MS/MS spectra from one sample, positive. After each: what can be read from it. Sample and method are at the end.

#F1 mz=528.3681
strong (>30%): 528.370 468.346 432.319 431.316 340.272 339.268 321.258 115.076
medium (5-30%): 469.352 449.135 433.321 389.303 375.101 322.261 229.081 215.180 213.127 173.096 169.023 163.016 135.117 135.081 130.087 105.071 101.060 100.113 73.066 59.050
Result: Low-mass fragments fit 135.117 C10H15+, 135.081 C9H11O+, 130.087 C6H12NO2+, 115.076 C6H11O2+, 105.071 C8H9+, 101.060 C5H9O2+, 100.113 C6H14N+, 73.066 C4H9O+. Observed at 13.4 min.

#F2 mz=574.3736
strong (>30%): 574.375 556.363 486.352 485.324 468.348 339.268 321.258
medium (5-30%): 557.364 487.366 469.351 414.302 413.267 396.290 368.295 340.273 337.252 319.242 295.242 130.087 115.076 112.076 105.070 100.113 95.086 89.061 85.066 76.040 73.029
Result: Best ion formula, uncertain: C33H52NO7+. Estimated probability 0.79. Observed at 13.4 min.
Peak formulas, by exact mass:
73.029: C3H5O2+
76.040: C2H6NO2+
85.066: C5H9O+
95.086: C7H11+
100.113: C6H14N+
105.070: C8H9+
112.076: C6H10NO+
115.076: C6H11O2+
130.087: C6H12NO2+
295.242: C22H31+
319.242: C24H31+
321.258: C24H33+
337.252: C24H33O+
339.268: C24H35O+
368.295: C25H38NO+
396.290: C26H38NO2+ loss of C7H14O5
414.302: C26H40NO3+ loss of C7H12O4
468.348: C30H46NO3+ loss of C3H6O4
556.363: C33H50NO6+ loss of H2O
574.375: C33H52NO7+ (precursor)

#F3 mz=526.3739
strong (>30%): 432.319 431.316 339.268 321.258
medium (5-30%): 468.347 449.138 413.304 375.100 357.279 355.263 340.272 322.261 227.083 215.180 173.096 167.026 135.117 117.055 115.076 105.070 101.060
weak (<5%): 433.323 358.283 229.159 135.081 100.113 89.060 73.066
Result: Best ion formula, uncertain: C29H52NO7+. Another ion of the same compound would help confirm this. Observed at 13.4 min.

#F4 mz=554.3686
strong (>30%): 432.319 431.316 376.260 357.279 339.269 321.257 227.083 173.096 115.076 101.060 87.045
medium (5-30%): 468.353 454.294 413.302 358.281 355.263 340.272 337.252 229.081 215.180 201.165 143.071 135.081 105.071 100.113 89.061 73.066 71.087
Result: Best ion formula, uncertain: C30H52NO8+. Estimated probability 0.75. Observed at 13.3 min.
Peak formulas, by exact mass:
71.087: C5H11+
73.066: C4H9O+
87.045: C4H7O2+
101.060: C5H9O2+
105.071: C8H9+
115.076: C6H11O2+
135.081: C9H11O+
173.096: C12H13O+
201.165: C15H21+
215.180: C16H23+
357.279: C24H37O2+ loss of C6H15NO6
431.316: C27H43O4+ loss of C3H9NO4

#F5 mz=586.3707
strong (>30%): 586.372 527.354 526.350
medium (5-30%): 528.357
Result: Best ion formula, uncertain: C32H53NNaO7+. Estimated probability 0.61. Observed at 13.5 min.
Peak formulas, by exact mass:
526.350: C30H49NNaO5+ loss of C2H4O2
586.372: C32H53NNaO7+ (precursor)

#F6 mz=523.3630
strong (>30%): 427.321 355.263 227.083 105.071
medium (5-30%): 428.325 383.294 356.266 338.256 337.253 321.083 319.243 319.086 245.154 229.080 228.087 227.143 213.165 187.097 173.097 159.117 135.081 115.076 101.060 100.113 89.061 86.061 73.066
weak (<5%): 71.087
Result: Ion C30H51O7+, likely [M+H]+ of C30H50O7; structure open. Observed at 13.3 min.

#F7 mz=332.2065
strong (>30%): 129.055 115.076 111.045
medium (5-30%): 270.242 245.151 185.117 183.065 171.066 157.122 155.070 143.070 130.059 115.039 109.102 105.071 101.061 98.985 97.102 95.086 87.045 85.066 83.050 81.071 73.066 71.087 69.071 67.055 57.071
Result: Ion C16H30NO6+, likely [M+NH4]+ of C16H26O6; structure open. Estimated probability 0.82. Observed at 13.4 min.
Peak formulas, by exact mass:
57.071: C4H9+
67.055: C5H7+
69.071: C5H9+
71.087: C5H11+
73.066: C4H9O+
81.071: C6H9+
83.050: C5H7O+
85.066: C5H9O+
87.045: C4H7O2+
95.086: C7H11+
97.102: C7H13+
101.061: C5H9O2+
105.071: C8H9+
109.102: C8H13+
111.045: C6H7O2+
115.039: C5H7O3+
115.076: C6H11O2+
129.055: C6H9O3+
155.070: C8H11O3+ loss of C8H19NO3
157.122: C9H17O2+ loss of C7H13NO4
171.066: C8H11O4+ loss of C8H19NO2
185.117: C10H17O3+ loss of C6H13NO3

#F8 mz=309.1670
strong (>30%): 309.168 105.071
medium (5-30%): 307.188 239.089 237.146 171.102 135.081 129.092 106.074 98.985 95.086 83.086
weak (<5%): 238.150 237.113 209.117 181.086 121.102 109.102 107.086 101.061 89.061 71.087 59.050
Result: Ion C15H26NaO5+, likely [M+Na]+ of C15H26O5; structure open. Another ion of the same compound would help confirm this. Estimated probability 0.86. Observed at 13.3 min.
Peak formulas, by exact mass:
83.086: C6H11+
89.061: C4H9O2+
95.086: C7H11+
105.071: C8H9+
109.102: C8H13+
129.092: C7H13O2+ loss of C8H13NaO3
135.081: C9H11O+ loss of C6H15NaO4
171.102: C9H15O3+ loss of C6H11NaO2
237.146: C12H22NaO3+ loss of C3H4O2
239.089: C10H16NaO5+ loss of C5H10
309.168: C15H26NaO5+ (precursor)

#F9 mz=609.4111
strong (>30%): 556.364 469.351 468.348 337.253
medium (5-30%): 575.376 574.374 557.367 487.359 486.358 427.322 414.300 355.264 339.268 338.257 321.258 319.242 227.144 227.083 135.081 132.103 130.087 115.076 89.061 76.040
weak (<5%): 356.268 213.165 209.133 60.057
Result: Ion C33H57N2O8+, likely [M+NH4]+ of C33H53NO8; structure open. Estimated probability 0.82. Observed at 13.6 min.
Ranked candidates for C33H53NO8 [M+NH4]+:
0.05 CC(CCC(=O)NCC(=O)O)C1CCC2C3CCC4CC(OC(=O)CCCCCC(=O)O)CCC4(C)C3CC(O)C12C (in silico)
0.05 CC(CCC(=O)NCC(=O)O)C1CCC2C3C(O)CC4CC(OC(=O)CCCCCC(=O)O)CCC4(C)C3CCC12C (in silico)
0.90 other
Peak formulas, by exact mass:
76.040: C2H6NO2+
115.076: C6H11O2+
130.087: C6H12NO2+
132.103: C6H14NO2+
135.081: C9H11O+
209.133: C16H17+
213.165: C16H21+
227.083: C13H11N2O2+
227.144: C16H19O+
319.242: C24H31+
321.258: C24H33+
339.268: C24H35O+
355.264: C24H35O2+
414.300: C26H40NO3+ loss of C7H17NO5
427.322: C28H43O3+ loss of C5H14N2O5
468.348: C30H46NO3+ loss of C3H11NO5
486.358: C30H48NO4+ loss of C3H9NO4
556.364: C33H50NO6+ loss of 2 H2O + NH3
574.374: C33H52NO7+ loss of H2O + NH3

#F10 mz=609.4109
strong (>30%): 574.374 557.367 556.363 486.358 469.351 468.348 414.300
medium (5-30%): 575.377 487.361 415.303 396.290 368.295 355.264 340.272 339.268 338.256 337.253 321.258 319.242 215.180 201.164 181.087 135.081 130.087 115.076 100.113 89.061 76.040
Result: Ion C33H57N2O8+, likely [M+NH4]+ of C33H53NO8; structure open. Estimated probability 0.82. Observed at 13.3 min.
Ranked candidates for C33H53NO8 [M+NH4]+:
0.05 CC(CCC(=O)NCC(=O)O)C1CCC2C3CCC4CC(OC(=O)CCCCCC(=O)O)CCC4(C)C3CC(O)C12C (in silico)
0.05 CC(CCC(=O)NCC(=O)O)C1CCC2C3C(O)CC4CC(OC(=O)CCCCCC(=O)O)CCC4(C)C3CCC12C (in silico)
0.90 other
Peak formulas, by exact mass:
76.040: C2H6NO2+
100.113: C6H14N+
115.076: C6H11O2+
130.087: C6H12NO2+
135.081: C9H11O+
181.087: C10H13O3+
201.164: C15H21+
215.180: C16H23+
319.242: C24H31+
321.258: C24H33+
339.268: C24H35O+
355.264: C24H35O2+
368.295: C25H38NO+
414.300: C26H40NO3+ loss of C7H17NO5
468.348: C30H46NO3+ loss of C3H11NO5
486.358: C30H48NO4+ loss of C3H9NO4
556.363: C33H50NO6+ loss of 2 H2O + NH3
574.374: C33H52NO7+ loss of H2O + NH3

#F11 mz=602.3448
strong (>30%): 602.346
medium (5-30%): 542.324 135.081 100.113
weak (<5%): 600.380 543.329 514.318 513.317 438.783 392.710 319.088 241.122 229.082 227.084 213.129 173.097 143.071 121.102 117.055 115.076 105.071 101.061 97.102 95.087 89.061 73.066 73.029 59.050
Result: Best ion formula, uncertain: C32H53KNO7+. Another ion of the same compound would help confirm this. Estimated probability 0.73. Observed at 13.5 min.
Peak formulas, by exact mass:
59.050: C3H7O+
73.029: C3H5O2+
73.066: C4H9O+
97.102: C7H13+
100.113: C6H14N+
101.061: C5H9O2+
105.071: C8H9+
115.076: C6H11O2+
117.055: C5H9O3+
121.102: C9H13+
135.081: C9H11O+
173.097: C12H13O+
213.129: C15H17O+
227.084: C13H16KO+
241.122: C16H17O2+
542.324: C30H49KNO5+ loss of C2H4O2
602.346: C32H53KNO7+ (precursor)

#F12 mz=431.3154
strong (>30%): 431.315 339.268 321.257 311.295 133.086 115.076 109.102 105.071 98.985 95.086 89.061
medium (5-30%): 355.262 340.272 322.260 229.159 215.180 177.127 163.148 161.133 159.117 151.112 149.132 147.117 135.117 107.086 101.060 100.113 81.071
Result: Best ion formula, uncertain: C27H43O4+. Estimated probability 0.79. Observed at 13.4 min.
Peak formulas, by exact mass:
81.071: C6H9+
95.086: C7H11+
101.060: C5H9O2+
105.071: C8H9+
107.086: C8H11+
109.102: C8H13+
115.076: C6H11O2+
135.117: C10H15+
147.117: C11H15+
149.132: C11H17+
151.112: C10H15O+
159.117: C12H15+
161.133: C12H17+
163.148: C12H19+
177.127: C12H17O+
215.180: C16H23+
229.159: C16H21O+
311.295: C20H39O2+ loss of C7H4O2
321.257: C24H33+ loss of C3H10O4
339.268: C24H35O+ loss of C3H8O3
431.315: C27H43O4+ (precursor)

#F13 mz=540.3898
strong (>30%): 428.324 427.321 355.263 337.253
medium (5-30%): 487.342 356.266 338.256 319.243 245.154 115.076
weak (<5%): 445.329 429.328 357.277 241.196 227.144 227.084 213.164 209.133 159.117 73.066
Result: Ion C30H54NO7+, likely [M+NH4]+ of C30H50O7; structure open. Observed at 13.3 min.

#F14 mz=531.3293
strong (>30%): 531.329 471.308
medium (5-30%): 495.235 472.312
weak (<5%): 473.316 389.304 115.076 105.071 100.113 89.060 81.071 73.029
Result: Ion C29H48NaO7+, likely [M+Na]+ of C29H48O7; structure open. Estimated probability 0.81. Observed at 13.4 min.
Peak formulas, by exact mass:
115.076: C6H11O2+
471.308: C27H44NaO5+ loss of C2H4O2
531.329: C29H48NaO7+ (precursor)

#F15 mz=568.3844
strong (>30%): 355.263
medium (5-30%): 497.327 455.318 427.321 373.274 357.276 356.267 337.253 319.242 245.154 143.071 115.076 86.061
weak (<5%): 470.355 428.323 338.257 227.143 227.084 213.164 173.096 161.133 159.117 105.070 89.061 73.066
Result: Ion C31H54NO8+, likely [M+NH4]+ of C31H50O8; structure open. Much of the strong signal is not assigned to this ion. Observed at 13.3 min.

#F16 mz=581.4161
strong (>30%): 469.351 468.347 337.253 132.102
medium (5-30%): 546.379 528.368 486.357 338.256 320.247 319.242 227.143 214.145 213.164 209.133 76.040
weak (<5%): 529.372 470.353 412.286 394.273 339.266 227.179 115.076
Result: Ion C32H57N2O7+, likely [M+NH4]+ of C32H53NO7; structure open. Likely class: Steroids and steroid derivatives. Estimated probability 0.79. Observed at 13.4 min.
Peak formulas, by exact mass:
76.040: C2H6NO2+
115.076: C6H11O2+
132.102: C6H14NO2+
209.133: C16H17+
213.164: C16H21+
214.145: C11H20NO3+
227.143: C16H19O+
227.179: C17H23+
319.242: C24H31+
339.266: C19H35N2O3+
468.347: C30H46NO3+ loss of C2H11NO4
486.357: C30H48NO4+ loss of C2H9NO3
528.368: C32H50NO5+ loss of 2 H2O + NH3
546.379: C32H52NO6+ loss of H2O + NH3

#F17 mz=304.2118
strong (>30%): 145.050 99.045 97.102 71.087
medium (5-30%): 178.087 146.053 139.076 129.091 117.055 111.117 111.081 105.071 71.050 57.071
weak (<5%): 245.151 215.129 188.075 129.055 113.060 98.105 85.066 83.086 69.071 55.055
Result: Ion C15H30NO5+, likely [M+NH4]+ of C15H26O5; structure open. Estimated probability 0.78. Observed at 13.6 min.
Peak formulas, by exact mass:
55.055: C4H7+
69.071: C5H9+
71.050: C4H7O+
71.087: C5H11+
83.086: C6H11+
85.066: C5H9O+
97.102: C7H13+
99.045: C5H7O2+
105.071: C8H9+ loss of C7H21NO5
111.081: C7H11O+ loss of C8H19NO4
111.117: C8H15+ loss of C7H15NO5
117.055: C5H9O3+ loss of C10H21NO2
129.091: C7H13O2+ loss of C8H17NO3
139.076: C8H11O2+ loss of C7H19NO3
145.050: C6H9O4+ loss of C9H21NO

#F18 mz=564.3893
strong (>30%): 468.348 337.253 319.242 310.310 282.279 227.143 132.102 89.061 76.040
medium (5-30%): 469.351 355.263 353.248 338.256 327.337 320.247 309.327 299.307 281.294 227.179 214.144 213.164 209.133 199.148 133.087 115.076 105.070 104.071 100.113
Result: Ion C32H54NO7+, likely [M+H]+ of C32H53NO7; structure open. Likely class: Steroids and steroid derivatives. Estimated probability 0.93. Observed at 13.6 min.
Peak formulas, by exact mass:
76.040: C2H6NO2+
100.113: C6H14N+
104.071: C4H10NO2+
105.070: C8H9+
115.076: C6H11O2+
132.102: C6H14NO2+
199.148: C15H19+
209.133: C16H17+
213.164: C16H21+
214.144: C11H20NO3+
227.143: C16H19O+
227.179: C17H23+
282.279: C18H36NO+
310.310: C20H40NO+
355.263: C24H35O2+
468.348: C30H46NO3+ loss of C2H8O4

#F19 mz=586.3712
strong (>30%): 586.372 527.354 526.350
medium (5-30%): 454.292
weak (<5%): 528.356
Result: Best ion formula, uncertain: C32H53NNaO7+. Estimated probability 0.61. Observed at 13.3 min.
Peak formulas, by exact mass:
526.350: C30H49NNaO5+ loss of C2H4O2
586.372: C32H53NNaO7+ (precursor)

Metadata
Organism or sample type: Fusarium fujikuroi
MS platform: Q Exactive
Material: culture extract
Medium: high-nitrogen ICI medium (60 mM NH4NO3)
Treatment: unconditioned medium control
Dataset: Fusarium
